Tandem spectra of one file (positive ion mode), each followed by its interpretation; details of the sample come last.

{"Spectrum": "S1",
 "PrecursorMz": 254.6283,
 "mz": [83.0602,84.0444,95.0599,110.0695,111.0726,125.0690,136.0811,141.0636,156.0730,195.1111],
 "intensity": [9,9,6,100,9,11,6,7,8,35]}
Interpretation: Unknown. Retention 44 s.

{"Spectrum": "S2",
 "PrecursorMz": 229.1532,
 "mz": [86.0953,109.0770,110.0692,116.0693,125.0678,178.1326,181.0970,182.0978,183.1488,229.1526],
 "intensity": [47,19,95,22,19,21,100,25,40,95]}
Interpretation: Ion C11H21N2O3+, likely [M+H]+ of C11H20N2O3; structure open. This scan alone may not settle the call. Retention 39 s.
Annotated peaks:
86.0953 = C5H12N+
116.0693 = C5H10NO2+
181.0970 = C9H13N2O2+ (loss of C2H8O)
183.1488 = C10H19N2O+ (loss of CH2O2)
229.1526 = C11H21N2O3+ precursor

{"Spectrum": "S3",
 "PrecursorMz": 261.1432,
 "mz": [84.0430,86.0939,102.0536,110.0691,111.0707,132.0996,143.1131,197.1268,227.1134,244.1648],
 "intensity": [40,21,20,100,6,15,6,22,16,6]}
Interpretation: Composition C11H21N2O5+; not identified further. This scan alone may not settle the call. Retention 41 s.

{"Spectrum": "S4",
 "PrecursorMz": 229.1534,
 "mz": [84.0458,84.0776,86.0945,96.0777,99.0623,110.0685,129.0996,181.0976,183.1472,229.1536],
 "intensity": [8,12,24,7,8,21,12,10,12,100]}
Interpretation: Composition C11H21N2O3+; not identified further. This scan alone may not settle the call. Retention 38 s.

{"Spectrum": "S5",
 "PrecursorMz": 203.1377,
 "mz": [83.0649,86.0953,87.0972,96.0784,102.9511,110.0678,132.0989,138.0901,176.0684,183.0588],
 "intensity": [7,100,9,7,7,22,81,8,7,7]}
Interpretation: Ion C9H19N2O3+, likely [M+H]+ of C9H18N2O3; structure open. Retention 36 s.

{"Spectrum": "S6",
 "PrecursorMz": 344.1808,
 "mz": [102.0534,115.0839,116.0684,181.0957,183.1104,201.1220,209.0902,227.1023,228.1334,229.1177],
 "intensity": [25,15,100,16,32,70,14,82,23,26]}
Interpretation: Ion C15H26N3O6+, likely [M+H]+ of C15H25N3O6; structure open. Likely class: Carboxylic acids and derivatives. Retention 39 s.
Candidates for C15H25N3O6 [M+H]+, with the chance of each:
Glu-Val-Pro, CC(C)C(NC(=O)C(N)CCC(=O)O)C(=O)N1CCCC1C(=O)O 0.47
Val-Glu-Pro, CC(C)C(N)C(=O)NC(CCC(=O)O)C(=O)N1CCCC1C(=O)O 0.03
other 0.50
Annotated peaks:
102.0534 = C4H8NO2+
181.0957 = C9H13N2O2+
183.1104 = C9H15N2O2+
201.1220 = C9H17N2O3+
209.0902 = C10H13N2O3+
227.1023 = C10H15N2O4+
228.1334 = C10H18N3O3+
229.1177 = C10H17N2O4+

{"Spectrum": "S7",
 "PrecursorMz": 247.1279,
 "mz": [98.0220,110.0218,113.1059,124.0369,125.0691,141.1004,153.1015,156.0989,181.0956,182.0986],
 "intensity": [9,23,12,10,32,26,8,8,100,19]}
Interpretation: [M+H]+ of C10H18N2O5; a weak lead is aspartylleucine, CC(C)CC(NC(=O)C(N)CC(=O)O)C(=O)O or something close to it. Likely class: Carboxylic acids and derivatives. Retention 36 s.
Annotated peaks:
98.0220 = C4H4NO2+
110.0218 = C5H4NO2+
113.1059 = C6H13N2+
125.0691 = C6H9N2O+
141.1004 = C7H13N2O+
153.1015 = C8H13N2O+ (loss of C2H6O4)
181.0956 = C9H13N2O2+ (loss of CH6O3)

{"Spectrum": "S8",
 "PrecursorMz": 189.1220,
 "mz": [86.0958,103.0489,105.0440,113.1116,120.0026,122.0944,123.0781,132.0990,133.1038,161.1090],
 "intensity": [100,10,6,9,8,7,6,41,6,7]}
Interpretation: Ion C8H17N2O3+, likely [M+H]+ of C8H16N2O3; structure open. Likely class: Carboxylic acids and derivatives. This scan alone may not settle the call. Retention 37 s.
Candidates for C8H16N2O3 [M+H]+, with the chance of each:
Gly-Leu, CC(C)CC(NC(=O)CN)C(=O)O 0.35
other 0.65
Annotated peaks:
86.0958 = C5H12N+
103.0489 = C3H7N2O2+ (loss of C5H10O)
105.0440 = C6H5N2+ (loss of C2H12O3)

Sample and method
Species: Staphylococcus aureus
Instrument: impact
Strain: LAC
Time: 0.5 h
Method: positive polarity, MS2
Medium: CA-MHB
Data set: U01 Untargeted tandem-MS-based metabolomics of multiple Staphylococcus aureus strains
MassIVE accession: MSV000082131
